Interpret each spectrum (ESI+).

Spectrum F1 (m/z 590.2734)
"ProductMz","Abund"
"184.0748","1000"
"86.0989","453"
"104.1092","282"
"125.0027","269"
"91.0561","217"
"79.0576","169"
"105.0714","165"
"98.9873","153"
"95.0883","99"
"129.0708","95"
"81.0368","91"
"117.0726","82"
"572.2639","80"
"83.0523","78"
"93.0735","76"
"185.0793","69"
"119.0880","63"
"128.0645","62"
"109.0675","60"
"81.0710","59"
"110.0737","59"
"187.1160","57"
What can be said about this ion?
Small ions: 129.0708 C10H9+, 81.0710 C6H9+. Formula: undetermined. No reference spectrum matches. RT 2.4 min.

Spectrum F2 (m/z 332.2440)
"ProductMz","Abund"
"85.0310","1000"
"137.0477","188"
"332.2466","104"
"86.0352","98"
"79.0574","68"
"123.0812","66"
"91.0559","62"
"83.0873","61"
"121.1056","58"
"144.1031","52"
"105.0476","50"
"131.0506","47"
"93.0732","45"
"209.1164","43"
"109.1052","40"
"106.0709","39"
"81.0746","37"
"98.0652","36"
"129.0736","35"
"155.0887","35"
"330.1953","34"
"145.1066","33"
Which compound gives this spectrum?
The ion is C17H34NO5+. This scan alone may not settle the call. Some main peaks are unassigned, so the spectrum may be mixed. RT 2.5 min.

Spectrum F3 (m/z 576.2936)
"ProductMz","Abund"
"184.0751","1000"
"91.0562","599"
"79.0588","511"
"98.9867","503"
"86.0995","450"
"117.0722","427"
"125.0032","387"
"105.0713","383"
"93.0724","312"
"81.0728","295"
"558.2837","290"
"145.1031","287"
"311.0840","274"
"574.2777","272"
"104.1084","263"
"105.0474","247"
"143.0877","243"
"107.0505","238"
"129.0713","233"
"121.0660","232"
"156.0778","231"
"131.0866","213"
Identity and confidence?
Neutral losses: H2O to 558.2837. Small ions: 131.0866 C10H11+, 121.0660 C8H9O+. Formula: undetermined. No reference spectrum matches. RT 2.5 min.

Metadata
Organism: Mus musculus
Instrument: maXis
This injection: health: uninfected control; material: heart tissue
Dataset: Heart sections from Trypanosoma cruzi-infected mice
